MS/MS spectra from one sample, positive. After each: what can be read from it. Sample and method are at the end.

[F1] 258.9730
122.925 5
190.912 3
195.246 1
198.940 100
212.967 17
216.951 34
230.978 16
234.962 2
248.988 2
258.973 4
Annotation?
Likely inorganic or metal-containing ion. Estimated probability 0.80. Retention 52 s.

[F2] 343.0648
120.058 9
167.032 100 C6H8NaO4+
174.888 12
190.924 9
190.991 39
196.871 8
199.021 27 C6H8NaO6+
262.731 8
270.134 8
340.900 27
What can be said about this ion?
Tentative composition C12H16NaO10+. This scan alone may not settle the call. Estimated probability 0.68. Retention 69 s.

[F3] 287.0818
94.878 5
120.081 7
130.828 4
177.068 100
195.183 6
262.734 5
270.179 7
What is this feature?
Candidate ion formulas, none certain: C16H16O3P+ (score 0.11, explains 41%). Retention 138 s.

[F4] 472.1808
195.173 10 C13H23O+
195.209 10
200.257 16
262.725 11
262.755 9
270.156 9
296.149 100 C15H22NO5+
340.916 37
343.157 17
467.072 19
Which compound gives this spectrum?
Tentative composition C21H30NO11+. Estimated probability 0.57. Retention 161 s.

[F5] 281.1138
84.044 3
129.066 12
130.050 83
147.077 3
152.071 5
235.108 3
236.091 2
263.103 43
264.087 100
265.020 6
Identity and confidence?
C13H17N2O5+; most likely C13H16N2O5 as [M+H]+. No structure assigned. Retention 215 s.

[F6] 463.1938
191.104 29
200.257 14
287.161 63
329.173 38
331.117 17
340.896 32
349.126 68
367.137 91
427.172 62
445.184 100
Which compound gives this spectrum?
Neutral losses: H2O to 445.184, 2 H2O to 427.172, C6H8O6 to 287.161. Candidate ion formulas, none certain: C18H32N4O8P+ (score 0.17, explains 70%). Retention 233 s.

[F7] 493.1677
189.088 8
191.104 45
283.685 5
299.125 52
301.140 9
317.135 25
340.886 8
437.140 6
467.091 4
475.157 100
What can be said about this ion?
Neutral losses: H2O to 475.157, C6H8O6 to 317.135. Candidate ion formulas, none certain: C22H30NaO11+ (score 0.86, explains 70%). If right, neutral C22H30O11, [M+Na]+. Assuming C22H30NaO11+: peaks explained: 475.157 C22H28NaO10+, 437.140 C19H26NaO10+, 317.135 C16H22NaO5+, 301.140 C16H22NaO4+, 299.125 C16H20NaO4+, 191.104 C10H16NaO2+, 189.088 C10H14NaO2+. Retention 238 s.

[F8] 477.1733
150.065 3
174.078 4
191.104 100 C10H16NaO2+
270.165 2
283.131 6 C16H20NaO3+
301.141 64 C16H22NaO4+
340.898 4
343.164 2
459.163 91 C22H28NaO9+ (H2O lost)
467.092 2
Best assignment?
Tentative composition C22H30NaO10+. This scan alone may not settle the call. Estimated probability 0.76. Retention 239 s.

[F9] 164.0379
94.875 10
120.077 9
122.027 100 C3H8NO2S+ (C2H2O lost)
130.823 9
130.842 9
130.890 8
142.900 8
146.027 47 C5H8NO2S+ (H2O lost)
What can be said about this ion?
C5H10NO3S+; most likely C5H9NO3S as [M+H]+. No structure assigned. Estimated probability 0.78. Retention 276 s.
Ranked candidates for C5H9NO3S [M+H]+: 0.47 N-acetyl-l-cysteine, CC(=O)NC(CS)C(=O)O; 0.53 not listed

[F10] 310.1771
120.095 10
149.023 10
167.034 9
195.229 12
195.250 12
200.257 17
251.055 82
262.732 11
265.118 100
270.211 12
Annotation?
Neutral losses: C2H7N to 265.118. Retention 295 s.

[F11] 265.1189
129.066 10 C5H9N2O2+
130.050 100 C5H8NO3+ (piece *C(CCC(N)=O)C(=O)O)
136.076 5 C8H10NO+ (piece *NC(=O)Cc1ccccc1)
147.077 5 C5H11N2O3+ (piece *NC(CCC(N)=O)C(=O)O)
183.102 10 C10H15O3+ (C3H2N2O lost)
200.258 5
247.093 20
247.113 26
248.092 99 C13H14NO4+ (NH3 lost)
262.742 6
Best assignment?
[M+H]+ of C13H16N2O4, probably Phenylacetylglutamine, NC(=O)CCC(NC(=O)Cc1ccccc1)C(=O)O. Class: Carboxylic acids and derivatives. Estimated probability 0.81. Retention 316 s.
Ranked candidates for C13H16N2O4 [M+H]+: 0.81 Phenylacetylglutamine, NC(=O)CCC(NC(=O)Cc1ccccc1)C(=O)O; 0.19 not listed

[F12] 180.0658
105.033 100 C7H5O+ (C2H5NO2 lost)
120.069 5
130.849 6
162.055 24 C9H8NO2+ (H2O lost)
Identity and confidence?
Tentative composition C9H10NO3+. Estimated probability 0.80. Retention 390 s.

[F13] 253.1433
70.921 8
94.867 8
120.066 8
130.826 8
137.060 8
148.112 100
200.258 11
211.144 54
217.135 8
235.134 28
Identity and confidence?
The ion is C14H21O4+. This scan alone may not settle the call. Much of the strong signal is not assigned to this ion. Retention 406 s.

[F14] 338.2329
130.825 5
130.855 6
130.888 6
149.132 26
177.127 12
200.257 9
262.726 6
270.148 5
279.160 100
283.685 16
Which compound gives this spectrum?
Tentative composition C19H32NO4+. This scan alone may not settle the call. Retention 478 s.

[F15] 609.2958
200.256 5
270.151 5
340.972 13
352.849 4
408.196 55 C28H26NO2+
467.083 7
474.913 4
520.247 4
564.238 100 C35H34NO6+ (C2H7N lost)
571.560 8
What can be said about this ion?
Tentative composition C37H41N2O6+. Class: Organooxygen compounds. Estimated probability 0.88. Retention 484 s.

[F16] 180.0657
105.033 100 C7H5O+ (C2H5NO2 lost)
130.850 4
130.882 4
162.055 24 C9H8NO2+ (H2O lost)
Which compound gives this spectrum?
Tentative composition C9H10NO3+. Estimated probability 0.80. Retention 544 s.

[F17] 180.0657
105.033 100 C7H5O+ (C2H5NO2 lost)
130.830 5
130.902 5
162.055 22 C9H8NO2+ (H2O lost)
Which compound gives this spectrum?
Tentative composition C9H10NO3+. Estimated probability 0.63. Retention 590 s.

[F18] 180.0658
105.033 100 C7H5O+ (C2H5NO2 lost)
130.848 9
130.878 9
130.890 11
130.948 9
130.956 8
162.055 28 C9H8NO2+ (H2O lost)
What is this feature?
Tentative composition C9H10NO3+. Estimated probability 0.80. Retention 640 s.

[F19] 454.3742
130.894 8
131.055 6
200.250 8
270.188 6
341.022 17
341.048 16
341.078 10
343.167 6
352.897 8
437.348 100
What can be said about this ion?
Neutral losses: NH3 to 437.348. Retention 675 s.

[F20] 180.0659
54.900 14
93.865 9
94.871 12
105.033 100 C7H5O+ (C2H5NO2 lost)
120.071 13
130.892 10
130.915 11
130.993 12
138.958 9
162.055 20 C9H8NO2+ (H2O lost)
Annotation?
[M+H]+ of C9H9NO3; a weak lead is Hippuric acid, O=C(O)CNC(=O)c1ccccc1 or something close to it. Class: Benzene and substituted derivatives. Estimated probability 0.62. Retention 687 s.
Ranked candidates for C9H9NO3 [M+H]+: 0.37 Hippuric acid, O=C(O)CNC(=O)c1ccccc1; 0.63 not listed

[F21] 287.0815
120.074 11
130.881 8
130.916 7
130.926 7
130.937 8
130.969 9
177.068 100 C7H14O3P+
200.253 11
262.742 8
270.164 13
Annotation?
Tentative composition C9H21O6P2+. This scan alone may not settle the call. Estimated probability 0.74. Retention 694 s.
Ranked candidates for C9H20O6P2 [M+H]+: 0.27 CCC1(COP(C)(=O)OC)COP(C)(=O)OC1; 0.73 not listed

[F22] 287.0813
70.921 10
120.069 8
130.824 12
130.844 10
130.867 8
130.888 12
130.941 11
177.067 100 C7H14O3P+
200.253 17
262.721 12
Which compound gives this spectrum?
Tentative composition C9H21O6P2+. This scan alone may not settle the call. Estimated probability 0.68. Retention 707 s.
Ranked candidates for C9H20O6P2 [M+H]+: 0.29 CCC1(COP(C)(=O)OC)COP(C)(=O)OC1; 0.71 not listed

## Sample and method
Organism or sample type: Homo sapiens
Mass spectrometer: LTQ Orbitrap
This injection: material: urine; time: 360 min; treatment: blueberry (Vaccinium corymbosum) supplement; method: positive ionization, DDA, LTQ Orbitrap
Dataset: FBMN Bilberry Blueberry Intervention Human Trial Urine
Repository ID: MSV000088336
